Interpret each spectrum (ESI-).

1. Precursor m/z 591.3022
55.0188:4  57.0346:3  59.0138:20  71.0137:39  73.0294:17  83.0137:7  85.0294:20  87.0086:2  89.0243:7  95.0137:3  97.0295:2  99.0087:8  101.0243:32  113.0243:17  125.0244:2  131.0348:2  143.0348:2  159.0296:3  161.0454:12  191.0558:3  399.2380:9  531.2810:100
Likely formula C26H44O11 ([M+CH3COO]-, ion C28H47O13-). Confidence 0.75. Collision energy 27.5.
Assigned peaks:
  m/z 55.0188 C3H3O-
  m/z 59.0138 C2H3O2-
  m/z 71.0137 C3H3O2-
  m/z 73.0294 C3H5O2-
  m/z 83.0137 C4H3O2-
  m/z 85.0294 C4H5O2-
  m/z 89.0243 C3H5O3-
  m/z 99.0087 C4H3O3-
  m/z 101.0243 C4H5O3-
  m/z 113.0243 C5H5O3-
  m/z 161.0454 C6H9O5-
  m/z 399.2380 C21H35O7-
  m/z 531.2810 C26H43O11- (C2H4O2 lost)

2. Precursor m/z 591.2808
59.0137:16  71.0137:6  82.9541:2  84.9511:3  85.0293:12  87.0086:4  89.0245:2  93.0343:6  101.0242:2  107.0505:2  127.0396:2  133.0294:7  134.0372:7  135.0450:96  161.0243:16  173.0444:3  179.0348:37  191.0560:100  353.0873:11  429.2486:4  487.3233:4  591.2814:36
Best ion formula, uncertain: C31H43O11-. Confidence 0.67. Collision energy 27.5.
Assigned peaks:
  m/z 59.0137 C2H3O2-
  m/z 71.0137 C3H3O2-
  m/z 85.0293 C4H5O2-
  m/z 93.0343 C6H5O-
  m/z 133.0294 C8H5O2-
  m/z 135.0450 C8H7O2-
  m/z 161.0243 C9H5O3-
  m/z 179.0348 C9H7O4-
  m/z 191.0560 C7H11O6-
  m/z 353.0873 C16H17O9-
  m/z 429.2486 C22H37O8-
  m/z 591.2814 C31H43O11- (precursor)

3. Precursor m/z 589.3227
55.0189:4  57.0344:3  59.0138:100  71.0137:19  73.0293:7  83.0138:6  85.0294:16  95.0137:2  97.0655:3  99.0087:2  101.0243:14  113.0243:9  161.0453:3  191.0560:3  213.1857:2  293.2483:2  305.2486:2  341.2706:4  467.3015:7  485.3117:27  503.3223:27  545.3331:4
Likely formula C29H50O12 ([M-H]-, ion C29H49O12-). Confidence 0.86. Collision energy 27.5.
Assigned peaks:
  m/z 59.0138 C2H3O2-
  m/z 71.0137 C3H3O2-
  m/z 73.0293 C3H5O2-
  m/z 83.0138 C4H3O2-
  m/z 85.0294 C4H5O2-
  m/z 101.0243 C4H5O3-
  m/z 113.0243 C5H5O3-
  m/z 467.3015 C26H43O7-
  m/z 485.3117 C26H45O8-
  m/z 503.3223 C26H47O9- (C3H2O3 lost)

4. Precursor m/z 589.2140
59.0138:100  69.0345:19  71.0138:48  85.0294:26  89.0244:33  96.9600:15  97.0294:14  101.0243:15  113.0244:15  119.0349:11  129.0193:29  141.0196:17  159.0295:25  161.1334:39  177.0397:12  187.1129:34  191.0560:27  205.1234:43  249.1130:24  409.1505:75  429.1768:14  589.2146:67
Mass differences fit C6H12O6 to 409.1505. Ranked ion formulas (unconfirmed): C26H37O15-, score 0.83; C27H33N4O11-, score 0.10. Assuming C26H37O15-: main product ions: 429.1768 C20H29O10-, 409.1505 C20H25O9-, 249.1130 C14H17O4-, 205.1234 C13H17O2-, 191.0560 C7H11O6-, 187.1129 C13H15O-, 177.0397 C6H9O6-, 161.1334 C12H17-, 159.0295 C6H7O5-, 141.0196 C6H5O4-, 129.0193 C5H5O4-, 119.0349 C4H7O4-, 113.0244 C5H5O3-, 101.0243 C4H5O3-, 97.0294 C5H5O2-, 89.0244 C3H5O3-, 85.0294 C4H5O2-, 71.0138 C3H3O2-, 69.0345 C4H5O-, 59.0138 C2H3O2-. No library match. Collision energy 27.5.

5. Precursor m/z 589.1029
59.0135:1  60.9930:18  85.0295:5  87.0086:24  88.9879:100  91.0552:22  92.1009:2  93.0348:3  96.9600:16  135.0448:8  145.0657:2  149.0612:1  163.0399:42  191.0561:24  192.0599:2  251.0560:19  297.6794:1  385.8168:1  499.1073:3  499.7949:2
Small ions: 91.0552 C7H7-, 87.0086 C3H3O3-, 85.0295 C4H5O2-. No confident formula. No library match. Collision energy 27.5.

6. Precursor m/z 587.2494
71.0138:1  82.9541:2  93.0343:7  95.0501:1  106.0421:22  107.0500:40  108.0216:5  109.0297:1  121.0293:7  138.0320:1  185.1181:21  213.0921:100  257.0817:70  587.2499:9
Ranked ion formulas (unconfirmed): C31H39O11-, score 0.83; C32H35N4O7-, score 0.14. The first would be C31H40O11 as [M-H]-. Assuming C31H39O11-: assigned ions: 257.0817 C15H13O4-, 213.0921 C14H13O2-, 185.1181 C10H17O3-, 121.0293 C7H5O2-, 107.0500 C7H7O-, 93.0343 C6H5O-. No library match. Collision energy 27.5.

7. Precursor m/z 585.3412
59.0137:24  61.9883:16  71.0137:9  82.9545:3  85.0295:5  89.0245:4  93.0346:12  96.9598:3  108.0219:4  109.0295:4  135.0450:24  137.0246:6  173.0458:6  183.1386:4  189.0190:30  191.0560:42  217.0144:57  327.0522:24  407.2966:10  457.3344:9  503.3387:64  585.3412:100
Small ions: 109.0295 C6H5O2-, 93.0346 C6H5O-, 89.0245 C3H5O3-, 85.0295 C4H5O2-, 71.0137 C3H3O2-, 59.0137 C2H3O2-. Ranked ion formulas (unconfirmed): C28H50N4O7P-, score 0.15. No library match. Collision energy 27.5.

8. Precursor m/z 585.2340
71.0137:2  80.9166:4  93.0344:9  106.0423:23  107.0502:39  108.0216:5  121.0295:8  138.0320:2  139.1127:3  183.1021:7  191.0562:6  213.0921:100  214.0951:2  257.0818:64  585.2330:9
Ranked ion formulas (unconfirmed): C31H37O11-, score 0.69; C32H33N4O7-, score 0.23. The first would be C31H38O11 as [M-H]-. Assuming C31H37O11-: main product ions: 257.0818 C15H13O4-, 213.0921 C14H13O2-, 191.0562 C7H11O6-, 183.1021 C10H15O3-, 121.0295 C7H5O2-, 107.0502 C7H7O-, 93.0344 C6H5O-. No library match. Collision energy 27.5.

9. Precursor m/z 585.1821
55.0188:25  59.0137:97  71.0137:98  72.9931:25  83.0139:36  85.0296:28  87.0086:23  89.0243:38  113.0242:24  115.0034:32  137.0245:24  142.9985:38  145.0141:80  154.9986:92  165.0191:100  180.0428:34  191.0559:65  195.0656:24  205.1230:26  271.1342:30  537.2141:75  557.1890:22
Best ion formula, uncertain: C26H33O15-. Confidence 0.80. Collision energy 27.5.
Assigned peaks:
  m/z 55.0188 C3H3O-
  m/z 59.0137 C2H3O2-
  m/z 71.0137 C3H3O2-
  m/z 72.9931 C2HO3-
  m/z 83.0139 C4H3O2-
  m/z 85.0296 C4H5O2-
  m/z 87.0086 C3H3O3-
  m/z 89.0243 C3H5O3-
  m/z 113.0242 C5H5O3-
  m/z 115.0034 C4H3O4-
  m/z 137.0245 C7H5O3-
  m/z 142.9985 C5H3O5-
  m/z 145.0141 C5H5O5-
  m/z 165.0191 C8H5O4-
  m/z 180.0428 C9H8O4-•
  m/z 191.0559 C7H11O6-
  m/z 195.0656 C10H11O4-
  m/z 205.1230 C13H17O2-
  m/z 271.1342 C17H19O3-
  m/z 557.1890 C25H33O14- (CO lost)

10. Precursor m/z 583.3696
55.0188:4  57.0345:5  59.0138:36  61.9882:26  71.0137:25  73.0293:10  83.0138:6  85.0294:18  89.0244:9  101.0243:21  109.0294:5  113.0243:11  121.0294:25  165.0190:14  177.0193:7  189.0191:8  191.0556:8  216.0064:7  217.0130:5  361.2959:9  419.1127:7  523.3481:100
Mass differences fit C2H4O2 to 523.3481. Ranked ion formulas (unconfirmed): C29H51N4O8-, score 0.67. Assuming C29H51N4O8-: main product ions: 523.3481 C27H47N4O6-, 191.0556 C7H11O6-, 177.0193 C9H5O4-, 165.0190 C8H5O4-, 121.0294 C7H5O2-, 113.0243 C5H5O3-, 109.0294 C6H5O2-, 101.0243 C4H5O3-, 89.0244 C3H5O3-, 85.0294 C4H5O2-, 83.0138 C4H3O2-, 73.0293 C3H5O2-, 71.0137 C3H3O2-, 59.0138 C2H3O2-, 57.0345 C3H5O-, 55.0188 C3H3O-. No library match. Collision energy 27.5.

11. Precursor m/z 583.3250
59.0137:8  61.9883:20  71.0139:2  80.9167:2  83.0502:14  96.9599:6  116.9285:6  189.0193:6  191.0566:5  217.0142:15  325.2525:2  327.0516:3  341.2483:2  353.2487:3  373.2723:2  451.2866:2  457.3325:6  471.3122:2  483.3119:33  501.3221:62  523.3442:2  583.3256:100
Small ions: 83.0502 C5H7O-, 59.0137 C2H3O2-. No confident formula. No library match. Collision energy 27.5.

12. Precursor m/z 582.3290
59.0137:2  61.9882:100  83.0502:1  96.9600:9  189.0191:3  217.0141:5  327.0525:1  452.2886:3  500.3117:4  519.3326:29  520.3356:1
No confident formula. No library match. Collision energy 27.5.

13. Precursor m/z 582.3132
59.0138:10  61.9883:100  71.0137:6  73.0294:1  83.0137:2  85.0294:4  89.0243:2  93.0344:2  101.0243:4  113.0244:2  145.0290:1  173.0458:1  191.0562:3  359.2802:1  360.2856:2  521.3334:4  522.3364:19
Small ions: 71.0137 C3H3O2-, 59.0138 C2H3O2-. No confident formula. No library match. Collision energy 27.5.

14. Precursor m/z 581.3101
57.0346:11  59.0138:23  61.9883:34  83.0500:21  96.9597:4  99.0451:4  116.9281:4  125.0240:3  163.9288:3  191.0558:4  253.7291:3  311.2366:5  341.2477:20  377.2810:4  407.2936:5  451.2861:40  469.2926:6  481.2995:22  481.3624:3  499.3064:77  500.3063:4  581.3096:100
Small ions: 83.0500 C5H7O-, 59.0138 C2H3O2-, 57.0346 C3H5O-. No confident formula. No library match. Collision energy 27.5.

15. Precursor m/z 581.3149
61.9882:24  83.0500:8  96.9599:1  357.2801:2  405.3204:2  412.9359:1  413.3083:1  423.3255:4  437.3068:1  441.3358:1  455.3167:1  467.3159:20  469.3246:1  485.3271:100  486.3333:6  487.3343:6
Small ions: 83.0500 C5H7O-. Ranked ion formulas (unconfirmed): C32H45N4O4S-, score 0.11. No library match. Collision energy 27.5.

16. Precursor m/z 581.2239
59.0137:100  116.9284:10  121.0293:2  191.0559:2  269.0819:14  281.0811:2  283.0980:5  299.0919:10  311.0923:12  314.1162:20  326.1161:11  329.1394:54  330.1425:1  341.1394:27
Best ion formula, uncertain: C28H37O13-. Confidence 0.83. Collision energy 27.5.
Assigned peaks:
  m/z 59.0137 C2H3O2-
  m/z 269.0819 C16H13O4-
  m/z 283.0980 C17H15O4-
  m/z 299.0919 C17H15O5-
  m/z 311.0923 C18H15O5-
  m/z 314.1162 C18H18O5-•
  m/z 326.1161 C19H18O5-•
  m/z 329.1394 C19H21O5-
  m/z 341.1394 C20H21O5-

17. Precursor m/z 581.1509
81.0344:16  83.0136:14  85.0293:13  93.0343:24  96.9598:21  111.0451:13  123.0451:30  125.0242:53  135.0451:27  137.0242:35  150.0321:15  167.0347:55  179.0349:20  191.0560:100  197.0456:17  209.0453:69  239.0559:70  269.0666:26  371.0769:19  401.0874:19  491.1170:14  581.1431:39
[M-H]- of C26H30O15; probably O=C1CC(c2ccc(O)c(O)c2)Oc2c1c(OC1OC(CO)C(O)C(O)C1O)cc(O)c2C1OCC(O)C(O)C1O or a near isomer. Confidence 0.71. Collision energy 27.5.
Assigned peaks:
  m/z 81.0344 C5H5O-
  m/z 83.0136 C4H3O2-
  m/z 85.0293 C4H5O2-
  m/z 93.0343 C6H5O-
  m/z 111.0451 C6H7O2-
  m/z 123.0451 C7H7O2-
  m/z 125.0242 C6H5O3-
  m/z 135.0451 C8H7O2-
  m/z 137.0242 C7H5O3-
  m/z 150.0321 C8H6O3-•
  m/z 167.0347 C8H7O4-
  m/z 179.0349 C9H7O4-
  m/z 191.0560 C7H11O6-
  m/z 197.0456 C9H9O5-
  m/z 209.0453 C10H9O5-
  m/z 239.0559 C11H11O6-
  m/z 269.0666 C12H13O7-
  m/z 371.0769 C19H15O8-
  m/z 401.0874 C20H17O9-

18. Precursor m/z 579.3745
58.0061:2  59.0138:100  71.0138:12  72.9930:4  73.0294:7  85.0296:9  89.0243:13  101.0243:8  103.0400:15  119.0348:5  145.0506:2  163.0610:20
Ranked ion formulas (unconfirmed): C29H55O11-, score 0.85; C30H51N4O7-, score 0.08. Assuming C29H55O11-: main product ions: 163.0610 C6H11O5-, 119.0348 C4H7O4-, 103.0400 C4H7O3-, 101.0243 C4H5O3-, 89.0243 C3H5O3-, 85.0296 C4H5O2-, 73.0294 C3H5O2-, 71.0138 C3H3O2-, 59.0138 C2H3O2-. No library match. Collision energy 27.5.

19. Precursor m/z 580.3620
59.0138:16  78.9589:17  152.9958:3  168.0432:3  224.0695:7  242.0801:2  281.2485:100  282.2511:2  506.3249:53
A weak lead: LPC 18:1, C26H52NO7P, [M+CH3COO]-. Confidence 0.58. Collision energy 27.5.
Assigned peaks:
  m/z 59.0138 C2H3O2-
  m/z 78.9589 O3P-
  m/z 224.0695 C7H15NO5P-
  m/z 281.2485 C18H33O2-
  m/z 506.3249 C25H49NO7P- (C3H6O2 lost)

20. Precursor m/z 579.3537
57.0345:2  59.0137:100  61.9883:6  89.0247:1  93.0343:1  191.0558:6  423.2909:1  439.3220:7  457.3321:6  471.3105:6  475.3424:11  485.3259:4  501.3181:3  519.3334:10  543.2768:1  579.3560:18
Mass differences fit C2H4O2 to 519.3334. Small ions: 59.0137 C2H3O2-. No confident formula. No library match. Collision energy 27.5.

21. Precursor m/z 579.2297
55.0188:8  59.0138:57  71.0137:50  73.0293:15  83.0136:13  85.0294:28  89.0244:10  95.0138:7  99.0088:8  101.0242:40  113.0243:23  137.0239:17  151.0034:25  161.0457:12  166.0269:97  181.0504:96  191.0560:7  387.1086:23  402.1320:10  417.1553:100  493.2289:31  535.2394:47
Mass differences fit CO2 to 535.2394, C3H2O3 to 493.2289. Ranked ion formulas (unconfirmed): C32H33F2N2O6-, score 0.61; C25H39O15-, score 0.33. The first would be C32H34F2N2O6 as [M-H]-. Assuming C32H33F2N2O6-: main product ions: 535.2394 C31H33F2N2O4-, 402.1320 C25H18F2NO2-, 191.0560 C7H11O6-, 181.0504 C9H9O4-, 161.0457 C6H9O5-, 137.0239 C7H5O3-, 113.0243 C5H5O3-, 101.0242 C4H5O3-, 99.0088 C4H3O3-, 95.0138 C5H3O2-, 89.0244 C3H5O3-, 85.0294 C4H5O2-, 83.0136 C4H3O2-, 73.0293 C3H5O2-, 71.0137 C3H3O2-, 59.0138 C2H3O2-, 55.0188 C3H3O-. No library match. Collision energy 27.5.

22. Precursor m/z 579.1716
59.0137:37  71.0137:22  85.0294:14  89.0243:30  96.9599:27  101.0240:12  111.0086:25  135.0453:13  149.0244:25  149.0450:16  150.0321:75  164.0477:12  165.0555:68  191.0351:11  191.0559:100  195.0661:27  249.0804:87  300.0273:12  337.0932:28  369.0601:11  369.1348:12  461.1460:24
Best ion formula, uncertain: C27H31O14-. Confidence 0.68. Collision energy 27.5.
Assigned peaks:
  m/z 59.0137 C2H3O2-
  m/z 71.0137 C3H3O2-
  m/z 85.0294 C4H5O2-
  m/z 89.0243 C3H5O3-
  m/z 101.0240 C4H5O3-
  m/z 111.0086 C5H3O3-
  m/z 135.0453 C8H7O2-
  m/z 149.0244 C8H5O3-
  m/z 149.0450 C5H9O5-
  m/z 150.0321 C8H6O3-•
  m/z 164.0477 C9H8O3-•
  m/z 165.0555 C9H9O3-
  m/z 191.0351 C10H7O4-
  m/z 191.0559 C7H11O6-
  m/z 195.0661 C10H11O4-
  m/z 300.0273 C15H8O7-•
  m/z 337.0932 C16H17O8-
  m/z 369.0601 C19H13O8-
  m/z 369.1348 C21H21O6-
  m/z 461.1460 C23H25O10-

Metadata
Study organism: Nerium oleander
Mass spectrometer: Q Exactive
Study: Reference metabolome of Nerium oleander, several tissues, redundant spectra removed
